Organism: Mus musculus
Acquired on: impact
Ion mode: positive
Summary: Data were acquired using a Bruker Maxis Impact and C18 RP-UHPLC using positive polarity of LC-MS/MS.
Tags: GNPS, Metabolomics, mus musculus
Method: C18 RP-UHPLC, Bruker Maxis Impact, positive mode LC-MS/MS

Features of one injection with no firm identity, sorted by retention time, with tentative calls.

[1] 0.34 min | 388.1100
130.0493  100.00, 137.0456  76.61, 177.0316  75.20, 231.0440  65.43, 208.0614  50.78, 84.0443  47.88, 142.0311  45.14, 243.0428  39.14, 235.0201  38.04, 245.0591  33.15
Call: Fragments with one fitting formula: 130.0493 C5H8NO3+, 84.0443 C4H6NO+.

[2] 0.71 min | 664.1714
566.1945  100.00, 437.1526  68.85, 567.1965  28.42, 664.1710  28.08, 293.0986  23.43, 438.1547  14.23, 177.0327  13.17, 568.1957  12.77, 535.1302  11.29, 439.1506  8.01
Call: Neutral losses: H3PO4 to 566.1945, C5H7NO3 to 535.1302.

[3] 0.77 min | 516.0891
136.0606  100.00, 447.0302  13.78 (C10H17N4O12P2+), 137.0649  10.89, 429.0241  9.84, 411.0115  7.54, 502.0718  6.24 (C13H22N5O12P2+), 344.0247  6.03, 97.0269  5.74, 415.0621  4.65, 381.0670  3.69
Call: [M+H]+ of C14H23N5O12P2; best candidate, uncertain: CC(O)C(O)COP(=O)(O)OP(=O)(O)OCC1OC(n2cnc3c(N)ncnc32)C(O)C1O. Confidence 0.50.
Candidates for C14H23N5O12P2 [M+H]+, with the chance of each: CC(O)C(O)COP(=O)(O)OP(=O)(O)OCC1OC(n2cnc3c(N)ncnc32)C(O)C1O 0.50; none of these 0.50

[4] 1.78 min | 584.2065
325.1002  100.00, 231.0437  41.46, 147.0568  35.03, 454.1442  29.86 (C20H28N3O5S2+), 566.1994  20.67, 177.0331  19.17, 326.1035  17.68, 149.0742  17.49 (C5H13N2OS+), 379.1096  13.99, 437.1515  12.24
Call: Best ion formula, uncertain: C21H38N5O10S2+. Confidence 0.52.

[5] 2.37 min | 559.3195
559.3185  100.00 (C23H43N8O8+ precursor), 341.1933  33.62, 211.1190  31.76 (C9H15N4O2+), 185.0940  7.88 (C11H11N3+•), 313.1959  7.65, 112.0851  7.26, 426.2740  7.17, 472.2887  6.98, 358.2039  6.08 (C10H28N7O7+), 115.0877  5.27
Call: Likely formula C23H42N8O8 ([M+H]+, ion C23H43N8O8+). Confidence 0.72.

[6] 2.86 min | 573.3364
573.3365  100.00 (C24H45N8O8+ precursor), 211.1181  35.40, 341.1935  13.71, 185.0938  12.19 (C11H11N3+•), 324.1684  9.54 (C16H24N2O5+•), 313.1971  9.31, 186.1251  7.32, 212.1205  6.77, 225.1696  5.41 (C11H21N4O+), 372.2158  5.29
Call: Likely formula C24H44N8O8 ([M+H]+, ion C24H45N8O8+). Confidence 0.72.

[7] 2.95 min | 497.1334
130.0497  100.00 (C5H8NO3+), 148.0381  76.17 (C8H6NO2+), 172.0599  43.85 (C7H10NO4+), 275.0697  40.04, 247.0726  26.34 (C9H15N2O4S+), 179.0489  24.77, 229.0635  15.00, 162.0219  14.76 (C5H8NO3S+), 233.0558  9.65, 189.0305  9.61
Call: Likely formula C20H24N4O9S ([M+H]+, ion C20H25N4O9S+). Class: Carboxylic acids and derivatives. Confidence 0.81.
Candidates for C20H24N4O9S [M+H]+, with the chance of each: CC(=O)NC(CCC(=O)NC(CSC(=O)c1ccccc1NC=O)C(=O)NCC(=O)O)C(=O)O (in silico) 0.10; none of these 0.90

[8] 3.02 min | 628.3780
628.3781  100.00 (C27H50N9O8+ precursor), 242.1137  18.01, 355.1971  9.83 (C16H27N4O5+), 175.1190  9.81 (C6H15N4O2+), 171.0765  5.56 (C7H11N2O3+), 214.1199  5.56, 257.1639  3.75 (C16H21N2O+), 243.1171  3.68, 625.0364  2.76, 242.1467  2.35
Call: Likely formula C27H49N9O8 ([M+H]+, ion C27H50N9O8+). Confidence 0.80.

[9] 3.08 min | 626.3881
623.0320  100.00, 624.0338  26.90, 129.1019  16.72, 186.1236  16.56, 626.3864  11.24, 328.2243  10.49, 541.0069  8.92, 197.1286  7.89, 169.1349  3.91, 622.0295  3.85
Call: Likely formula C29H51N7O8 ([M+H]+, ion C29H52N7O8+). Much of the strong signal is not assigned to this ion.

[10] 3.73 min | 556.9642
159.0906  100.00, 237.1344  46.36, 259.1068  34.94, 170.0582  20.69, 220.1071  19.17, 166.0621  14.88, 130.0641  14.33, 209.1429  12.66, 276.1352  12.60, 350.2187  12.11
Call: Fragments with one fitting formula: 159.0906 C10H11N2+, 130.0641 C9H8N+.

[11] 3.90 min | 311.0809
156.0760  100.00 (C6H10N3O2+ (piece *Nc1cc(OC)nc(OC)n1)), 156.0107  31.59 (C6H6NO2S+ (piece *S(=O)(=O)c1ccc(N)cc1)), 108.0441  31.05 (C6H6NO+), 311.0799  14.10 (C12H15N4O4S+ precursor), 92.0500  13.60 (C6H6N+ (piece *c1ccc(N)cc1)), 154.0603  13.37 (C6H8N3O2+ (piece *Nc1cc(OC)nc(OC)n1)), 245.1032  11.63 (C12H13N4O2+), 155.0682  10.13 (C6H9N3O2+•), 218.0247  9.06, 173.0592  6.67
Call: Likely Sulfadimethoxine, COc1cc(NS(=O)(=O)c2ccc(N)cc2)nc(OC)n1 (C12H14N4O4S, [M+H]+). Class: Benzene and substituted derivatives. Confidence 0.78.
Candidates for C12H14N4O4S [M+H]+, with the chance of each: Sulfadimethoxine, COc1cc(NS(=O)(=O)c2ccc(N)cc2)nc(OC)n1 0.78; sulphamoprine, COc1cc(OC)nc(NS(=O)(=O)c2ccc(N)cc2)n1 0.09; Sulfadoxine, COc1ncnc(NS(=O)(=O)c2ccc(N)cc2)c1OC 0.05; none of these 0.08

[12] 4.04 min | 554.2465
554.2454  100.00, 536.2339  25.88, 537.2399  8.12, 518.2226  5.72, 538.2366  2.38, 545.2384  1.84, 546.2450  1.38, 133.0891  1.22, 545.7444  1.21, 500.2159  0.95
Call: Neutral losses: H2O to 536.2339, 2 H2O to 518.2226. Ranked ion formulas (unconfirmed): C23H40NO14+ (score 0.46, explains 65%); C27H37N3NaO8+ (score 0.09, explains 71%).

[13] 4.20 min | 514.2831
126.0212  100.00 (C2H8NO3S+), 353.2474  61.13 (C24H33O2+), 335.2373  55.13, 371.2599  33.79 (C21H39O3S+), 478.2621  27.56 (C26H40NO5S+), 460.2517  23.21 (C26H38NO4S+), 159.1157  21.68 (C12H15+), 336.2415  18.88, 496.2727  18.38 (C26H42NO6S+), 354.2509  17.30
Call: [M+H]+ of C26H43NO7S; best candidate, uncertain: 7-oxo-taurodeoxycholate, CC(CCC(=O)NCCS(=O)(=O)O)C1CCC2C3C(=O)CC4CC(O)CCC4(C)C3CC(O)C12C. Class: Steroids and steroid derivatives. Confidence 0.66.
Candidates for C26H43NO7S [M+H]+, with the chance of each: 7-oxo-taurodeoxycholate, CC(CCC(=O)NCCS(=O)(=O)O)C1CCC2C3C(=O)CC4CC(O)CCC4(C)C3CC(O)C12C 0.66; none of these 0.34

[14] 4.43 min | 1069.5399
538.2820  100.00, 500.2170  65.28, 554.2469  63.92, 462.2680  45.48, 1051.5280  43.09 (C52H88KN2O13S2+), 1033.5170  39.21 (C52H86KN2O12S2+), 1034.5160  34.79, 539.2861  28.22, 480.2756  27.47, 1052.5256  25.68
Call: Best ion formula, uncertain: C52H90KN2O14S2+. Another ion of the same compound would help confirm this. Confidence 0.62.

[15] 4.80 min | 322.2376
322.2371  100.00 (C19H32NO3+ precursor), 290.2112  57.86 (C18H28NO2+), 291.2147  8.72, 262.2171  8.04 (C17H28NO+), 179.1307  7.43 (C11H17NO+•), 137.0800  6.94, 136.0767  6.39, 122.0584  4.44, 123.0674  4.17, 263.2233  3.40
Call: Tentatively methyl 12-(5-hydroxy-6-methyl-2-pyridinyl)dodecanoate, COC(=O)CCCCCCCCCCCc1ccc(O)c(C)n1 or a related isomer (C19H31NO3, [M+H]+). Confidence 0.50.
Candidates for C19H31NO3 [M+H]+, with the chance of each: methyl 12-(5-hydroxy-6-methyl-2-pyridinyl)dodecanoate, COC(=O)CCCCCCCCCCCc1ccc(O)c(C)n1 0.27; none of these 0.73

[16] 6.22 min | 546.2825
361.2733  100.00 (C23H37O3+), 173.0203  35.69 (C3H10O6P+), 88.0397  29.27 (C3H6NO2+), 287.2379  25.34 (C20H31O+), 362.2751  25.34, 374.2713  23.10, 184.0713  19.70, 98.9824  18.66, 155.0091  17.46 (C3H8O5P+), 119.0859  17.41 (C9H11+)
Call: Tentatively the lipid LPS 20:4 (C26H44NO9P, [M+H]+). Confidence 0.58.

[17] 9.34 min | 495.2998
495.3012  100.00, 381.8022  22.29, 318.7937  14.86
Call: Best ion formula, uncertain: C33H39N2O2+. This scan alone may not settle the call.

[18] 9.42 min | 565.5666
310.3100  100.00 (C20H40NO+), 282.2796  93.26 (C18H36NO+), 299.3079  33.62, 311.3133  26.20, 327.3372  23.27 (C20H43N2O+), 283.2829  19.74, 309.3263  16.17 (C20H41N2+), 281.2953  13.43 (C18H37N2+), 328.3416  10.76, 565.5662  6.91 (C36H73N2O2+ precursor)
Call: [M+H]+ of C36H72N2O2; probably N-[2-(hexadecanoylamino)ethyl]octadecanamide, CCCCCCCCCCCCCCCCCC(=O)NCCNC(=O)CCCCCCCCCCCCCCC or a near isomer. Class: Fatty Acyls. Confidence 0.73.
Candidates for C36H72N2O2 [M+H]+, with the chance of each: N-[2-(hexadecanoylamino)ethyl]octadecanamide, CCCCCCCCCCCCCCCCCC(=O)NCCNC(=O)CCCCCCCCCCCCCCC 0.73; none of these 0.27

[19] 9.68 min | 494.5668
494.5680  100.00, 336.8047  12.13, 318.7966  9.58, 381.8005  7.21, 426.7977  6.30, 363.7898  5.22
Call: Reads as inorganic or metal-containing ion. Confidence 0.80.

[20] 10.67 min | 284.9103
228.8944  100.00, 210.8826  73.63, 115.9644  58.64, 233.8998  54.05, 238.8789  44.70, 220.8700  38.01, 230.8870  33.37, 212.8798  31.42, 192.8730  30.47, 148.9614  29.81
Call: Reads as inorganic or metal-containing ion. Confidence 0.80.

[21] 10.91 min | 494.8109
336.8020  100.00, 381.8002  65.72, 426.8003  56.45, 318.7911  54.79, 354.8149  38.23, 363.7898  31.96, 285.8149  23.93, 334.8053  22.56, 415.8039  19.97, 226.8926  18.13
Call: Reads as inorganic or metal-containing ion. Confidence 0.80.

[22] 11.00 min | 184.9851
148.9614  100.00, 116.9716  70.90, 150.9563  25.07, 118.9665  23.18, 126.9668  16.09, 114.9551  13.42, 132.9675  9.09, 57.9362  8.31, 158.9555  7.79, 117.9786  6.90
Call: Reads as inorganic or metal-containing ion. Confidence 0.80.

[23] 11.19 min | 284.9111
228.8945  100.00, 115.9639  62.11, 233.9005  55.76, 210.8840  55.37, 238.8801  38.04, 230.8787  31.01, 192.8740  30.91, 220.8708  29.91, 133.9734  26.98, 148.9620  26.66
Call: Reads as inorganic or metal-containing ion. Confidence 0.80.

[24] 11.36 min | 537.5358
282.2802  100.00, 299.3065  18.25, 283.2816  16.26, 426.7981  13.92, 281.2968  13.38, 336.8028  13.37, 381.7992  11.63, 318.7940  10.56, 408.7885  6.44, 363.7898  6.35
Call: Ion formula C34H69N2O2+; adduct and structure open.

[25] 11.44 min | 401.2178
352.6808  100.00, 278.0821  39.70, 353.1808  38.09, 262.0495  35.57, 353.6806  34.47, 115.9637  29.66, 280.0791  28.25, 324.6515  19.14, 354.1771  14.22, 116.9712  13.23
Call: Reads as metal adduct ion. Confidence 0.53.

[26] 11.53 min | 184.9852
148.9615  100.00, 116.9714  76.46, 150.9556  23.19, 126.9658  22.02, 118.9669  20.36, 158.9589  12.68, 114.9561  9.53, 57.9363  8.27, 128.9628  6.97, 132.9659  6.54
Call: Reads as inorganic or metal-containing ion. Confidence 0.80.

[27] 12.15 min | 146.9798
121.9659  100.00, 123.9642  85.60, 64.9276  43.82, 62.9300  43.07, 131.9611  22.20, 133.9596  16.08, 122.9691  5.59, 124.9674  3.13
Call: Reads as inorganic or metal-containing ion. Confidence 0.80.

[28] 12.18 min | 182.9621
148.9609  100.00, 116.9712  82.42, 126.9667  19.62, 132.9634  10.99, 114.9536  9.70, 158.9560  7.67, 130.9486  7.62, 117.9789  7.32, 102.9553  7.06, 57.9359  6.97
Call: Reads as inorganic or metal-containing ion. Confidence 0.80.

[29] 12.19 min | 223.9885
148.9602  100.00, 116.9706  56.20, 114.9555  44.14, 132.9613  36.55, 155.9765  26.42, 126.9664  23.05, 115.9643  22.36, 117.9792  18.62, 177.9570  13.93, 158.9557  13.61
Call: Reads as inorganic or metal-containing ion. Confidence 0.80.

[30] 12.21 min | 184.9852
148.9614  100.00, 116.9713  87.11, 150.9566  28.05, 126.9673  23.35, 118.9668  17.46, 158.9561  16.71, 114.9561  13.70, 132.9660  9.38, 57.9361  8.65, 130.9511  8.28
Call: Reads as inorganic or metal-containing ion. Confidence 0.80.

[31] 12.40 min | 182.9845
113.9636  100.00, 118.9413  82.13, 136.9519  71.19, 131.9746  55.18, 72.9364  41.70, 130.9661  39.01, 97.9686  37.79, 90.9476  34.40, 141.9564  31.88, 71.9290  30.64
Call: Reads as inorganic or metal-containing ion. Confidence 0.80.
